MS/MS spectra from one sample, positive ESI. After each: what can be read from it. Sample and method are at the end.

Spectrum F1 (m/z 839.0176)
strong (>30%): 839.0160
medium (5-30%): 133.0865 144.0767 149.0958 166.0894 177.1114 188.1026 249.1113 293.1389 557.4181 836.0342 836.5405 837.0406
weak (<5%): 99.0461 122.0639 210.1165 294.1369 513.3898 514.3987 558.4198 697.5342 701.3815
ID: Fragments with one fitting formula: 133.0865 C6H13O3+. Possible markers: 133.0865 (polyethylene glycol unit). Eluted at 12.1 min.

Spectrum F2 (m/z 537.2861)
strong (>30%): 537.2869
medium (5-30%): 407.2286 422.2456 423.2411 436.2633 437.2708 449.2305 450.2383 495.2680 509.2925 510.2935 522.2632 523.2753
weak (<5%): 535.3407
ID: Ion formula probably C33H37N4O3+. Likely class: Tetrapyrroles and derivatives. Eluted at 9.3 min.
Annotated peaks: m/z 423.2411 C29H31N2O+; m/z 436.2633 C31H34NO+; m/z 449.2305 C29H29N4O+ (C4H8O2 lost); m/z 450.2383 C29H30N4O+•; m/z 509.2925 C32H37N4O2+ (CO lost); m/z 522.2632 C32H34N4O3+•; m/z 537.2869 precursor
Structure candidates for C33H36N4O3 [M+H]+, most likely first: C=Cc1c(C)c2[nH]c1=CC1=NC(=Cc3[nH]c4c(c3C)C(=O)OC(=O)C4C3N=C(C=2)C(C)C3CCC)C(CC)=C1C (0.13); C=Cc1c(C)c2cc3nc(c(C)c4nc(cc5[nH]c(cc1[nH]2)c(C)c5CC)C(C)=C4)C(CCC(=O)OC=O)C3C (0.10); C=Cc1c2[nH]c(c1C)C=C1NC(=C3CC(=O)OC(=O)c4c3[nH]c(c4C)C=c3[nH]c(c(C)c3CC)=C2)C(CC)C1C (0.04); not listed (0.73)

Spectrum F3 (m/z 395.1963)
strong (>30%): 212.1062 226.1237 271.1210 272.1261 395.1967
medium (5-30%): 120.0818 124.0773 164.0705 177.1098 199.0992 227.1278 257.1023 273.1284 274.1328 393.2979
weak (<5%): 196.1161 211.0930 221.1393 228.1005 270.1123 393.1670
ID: C23H27N2O4+; most likely C23H26N2O4 as [M+H]+. No structure assigned. This scan alone may not settle the call. Eluted at 3.9 min.
Annotated peaks: m/z 164.0705 C9H10NO2+; m/z 212.1062 C14H14NO+; m/z 228.1005 C14H14NO2+; m/z 270.1123 C16H16NO3+; m/z 271.1210 C16H17NO3+•; m/z 395.1967 precursor

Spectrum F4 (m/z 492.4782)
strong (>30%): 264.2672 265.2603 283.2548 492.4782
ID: Tentatively the lipid Cer 32:1;O2 (C32H63NO3, [M+H-H2O]+). Eluted at 12.7 min.

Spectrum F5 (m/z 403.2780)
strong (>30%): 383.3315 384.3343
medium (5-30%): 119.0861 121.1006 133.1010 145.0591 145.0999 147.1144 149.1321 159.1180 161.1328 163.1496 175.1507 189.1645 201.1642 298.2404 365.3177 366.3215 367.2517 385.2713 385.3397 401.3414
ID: Fragments with one fitting formula: 161.1328 C12H17+, 149.1321 C11H17+, 133.1010 C10H13+, 121.1006 C9H13+, 119.0861 C9H11+. Eluted at 5.9 min.

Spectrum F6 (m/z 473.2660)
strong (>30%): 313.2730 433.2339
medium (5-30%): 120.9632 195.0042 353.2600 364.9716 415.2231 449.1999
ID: Ranked ion formulas (unconfirmed): C24H42O7P+, score 0.34. Eluted at 6.8 min.

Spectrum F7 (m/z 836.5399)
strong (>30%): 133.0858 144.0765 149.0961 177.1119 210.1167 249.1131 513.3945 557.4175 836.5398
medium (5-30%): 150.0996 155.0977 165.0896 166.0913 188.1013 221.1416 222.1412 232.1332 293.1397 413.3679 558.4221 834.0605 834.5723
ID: Fragments with one fitting formula: 149.0961 C10H13O+, 144.0765 C5H10N3O2+, 133.0858 C6H13O3+. Possible markers: 133.0858 (polyethylene glycol unit). Eluted at 12.1 min.

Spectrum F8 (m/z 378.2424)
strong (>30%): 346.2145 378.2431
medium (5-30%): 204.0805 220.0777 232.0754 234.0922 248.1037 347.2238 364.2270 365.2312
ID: Ion formula probably C25H32NO2+. Eluted at 11.7 min.
Annotated peaks: m/z 204.0805 C15H10N+; m/z 234.0922 C16H12NO+; m/z 346.2145 C24H28NO+ (CH4O lost); m/z 347.2238 C24H29NO+•; m/z 364.2270 C24H30NO2+ (CH2 lost); m/z 378.2431 precursor

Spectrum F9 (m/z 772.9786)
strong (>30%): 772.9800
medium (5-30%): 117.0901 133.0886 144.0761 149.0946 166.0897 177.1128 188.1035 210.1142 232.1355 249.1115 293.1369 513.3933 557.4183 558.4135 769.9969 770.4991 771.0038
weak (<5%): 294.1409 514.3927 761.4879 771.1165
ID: Fragments with one fitting formula: 144.0761 C5H10N3O2+. Eluted at 12.1 min.

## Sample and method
Organism or sample type: Homo sapiens
Instrument: maXis
Study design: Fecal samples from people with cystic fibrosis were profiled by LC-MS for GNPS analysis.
Material: feces
Clinical group: cystic fibrosis
Dataset: CF Fecal study
